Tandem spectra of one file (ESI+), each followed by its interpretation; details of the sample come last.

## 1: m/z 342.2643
107.0854|5 [C8H11+] 145.1011|9 [C11H13+] 149.0965|5 [C10H13O+] 159.1171|7 [C12H15+] 191.1072|9 201.1636|9 205.1587|7 219.1743|5 247.1698|100 [C16H23O2+ loss of C3H13NO2] 265.1801|5 [C16H25O3+ loss of C3H11NO] 271.1696|4 275.1651|7 279.1959|46 [C17H27O3+ loss of C2H9NO] 307.1911|5
-> Ion C19H36NO4+, likely [M+NH4]+ of C19H32O4; structure open. RT 9.1 min.

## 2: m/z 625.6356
104.1070|2 142.1593|18 [C9H20N+] 172.1698|21 [C10H22NO+] 313.3217|100 [C19H41N2O+]
-> Tentative composition C38H81N4O2+. RT 9.1 min.

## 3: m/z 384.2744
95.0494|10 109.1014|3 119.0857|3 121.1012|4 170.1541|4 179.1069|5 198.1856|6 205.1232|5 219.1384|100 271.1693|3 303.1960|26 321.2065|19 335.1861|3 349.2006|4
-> Ion C21H38NO5+, likely [M+NH4]+ of C21H34O5; structure open. Much of the strong signal is not assigned to this ion. RT 9.1 min.

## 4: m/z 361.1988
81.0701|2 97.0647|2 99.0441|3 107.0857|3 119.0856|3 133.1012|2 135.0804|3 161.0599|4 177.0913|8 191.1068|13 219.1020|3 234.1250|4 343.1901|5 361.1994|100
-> Low-mass fragments fit 135.0804 C9H11O+, 133.1012 C10H13+, 119.0856 C9H11+, 107.0857 C8H11+, 99.0441 C5H7O2+, 97.0647 C6H9O+, 81.0701 C6H9+. No formula scored well. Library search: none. RT 9.1 min.

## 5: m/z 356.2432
121.0650|3 143.1433|6 [C9H19O+] 153.0549|4 [C8H9O3+] 181.0496|4 [C9H9O4+] 191.1066|3 209.1175|83 [C12H17O3+] 219.1383|27 237.1125|100 255.1231|27 [C13H19O5+] 293.1752|21 [C17H25O4+ loss of C2H9NO] 303.1959|5 [C19H27O3+ loss of 2 H2O + NH3] 307.1545|3 311.1857|42 [C17H27O5+ loss of C2H7N] 321.2069|5 [C19H29O4+ loss of H2O + NH3]
-> Ion C19H34NO5+, likely [M+NH4]+ of C19H30O5; structure open. RT 9.1 min.

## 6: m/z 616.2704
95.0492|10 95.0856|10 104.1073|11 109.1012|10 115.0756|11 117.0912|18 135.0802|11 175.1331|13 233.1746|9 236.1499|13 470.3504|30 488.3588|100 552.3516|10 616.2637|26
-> Low-mass fragments fit 135.0802 C9H11O+, 117.0912 C6H13O2+, 115.0756 C6H11O2+, 109.1012 C8H13+, 104.1073 C5H14NO+, 95.0856 C7H11+, 95.0492 C6H7O+. No formula scored well. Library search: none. RT 9.2 min.

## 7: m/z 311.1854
111.0441|4 153.0548|8 [C8H9O3+] 181.0497|5 [C9H9O4+] 181.1224|3 191.1068|4 [C12H15O2+] 209.1174|100 [C12H17O3+] 237.1124|87 [C13H17O4+ loss of C4H10O] 255.1229|16 [C13H19O5+ loss of C4H8] 293.1750|8 [C17H25O4+ loss of H2O] 311.1855|7 [C17H27O5+ (precursor)]
-> Tentative composition C17H27O5+. RT 9.2 min.

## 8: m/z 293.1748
85.0650|68 [C5H9O+] 96.0571|16 105.0700|13 [C8H9+] 109.0648|15 [C7H9O+] 110.0728|27 119.0857|14 [C9H11+] 121.0649|21 [C8H9O+] 122.0727|13 [C8H10O+•] 123.0806|18 [C8H11O+] 166.0989|13 [C10H14O2+•] 168.9147|16 209.1173|29 [C12H17O3+ loss of C5H8O] 237.1125|45 [C13H17O4+ loss of C4H8] 248.9773|100
-> Ion C17H25O4+, likely [M+H]+ of C17H24O4; structure open. RT 9.2 min.

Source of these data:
Source given for the study: Ocean Environmental Samples
MS platform: Q Exactive
Method: Q Exactive LC-MS
Data set: 220420 PlumesBlooms EnvMetabOrbi
Keywords: Ocean
